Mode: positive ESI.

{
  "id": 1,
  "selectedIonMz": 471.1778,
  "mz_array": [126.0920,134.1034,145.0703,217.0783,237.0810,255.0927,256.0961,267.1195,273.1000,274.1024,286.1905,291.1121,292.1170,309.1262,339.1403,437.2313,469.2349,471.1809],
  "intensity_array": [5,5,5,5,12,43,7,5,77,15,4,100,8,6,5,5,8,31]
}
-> The ion is C27H28NaO6+. This ion alone may not settle the call. Much of the strong signal is not assigned to this ion. tR 4.4 min.

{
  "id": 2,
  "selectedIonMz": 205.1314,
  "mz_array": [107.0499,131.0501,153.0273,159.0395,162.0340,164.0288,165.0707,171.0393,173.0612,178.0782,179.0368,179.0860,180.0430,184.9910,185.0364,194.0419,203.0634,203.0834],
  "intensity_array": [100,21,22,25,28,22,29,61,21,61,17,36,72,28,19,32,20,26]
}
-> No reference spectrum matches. Formula: undetermined. tR 3.7 min.

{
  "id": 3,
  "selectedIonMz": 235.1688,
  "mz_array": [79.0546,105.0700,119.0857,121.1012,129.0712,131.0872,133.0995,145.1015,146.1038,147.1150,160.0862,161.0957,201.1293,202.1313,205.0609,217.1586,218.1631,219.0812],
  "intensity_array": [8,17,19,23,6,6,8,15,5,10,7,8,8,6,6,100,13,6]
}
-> Likely formula C15H22O2 ([M+H]+, ion C15H23O2+). tR 4.9 min.
Peaks:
- 79.0546 C6H7+
- 105.0700 C8H9+
- 119.0857 C9H11+
- 121.1012 C9H13+
- 145.1015 C11H13+ (loss of C4H10O2)
- 161.0957 C11H13O+ (loss of C4H10O)
- 217.1586 C15H21O+ (loss of H2O)

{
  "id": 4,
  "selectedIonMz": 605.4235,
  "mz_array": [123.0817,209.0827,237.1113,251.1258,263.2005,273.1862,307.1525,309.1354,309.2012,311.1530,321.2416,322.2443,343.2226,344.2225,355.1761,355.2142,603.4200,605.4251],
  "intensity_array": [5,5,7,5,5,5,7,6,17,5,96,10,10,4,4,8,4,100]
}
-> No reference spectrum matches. Formula: undetermined. tR 7.3 min.

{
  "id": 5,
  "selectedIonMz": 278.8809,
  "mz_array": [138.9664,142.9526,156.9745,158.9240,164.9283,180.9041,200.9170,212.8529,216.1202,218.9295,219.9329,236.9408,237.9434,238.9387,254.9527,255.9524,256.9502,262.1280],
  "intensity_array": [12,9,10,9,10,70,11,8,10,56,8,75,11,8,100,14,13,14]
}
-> Likely inorganic or metal-containing ion. tR 0.2 min.

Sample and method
Species: Ceratotherium simum simum
MS platform: maXis
Preparation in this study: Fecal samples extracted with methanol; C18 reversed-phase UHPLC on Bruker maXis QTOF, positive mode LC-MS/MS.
Extract: methanol
Material: feces
Method: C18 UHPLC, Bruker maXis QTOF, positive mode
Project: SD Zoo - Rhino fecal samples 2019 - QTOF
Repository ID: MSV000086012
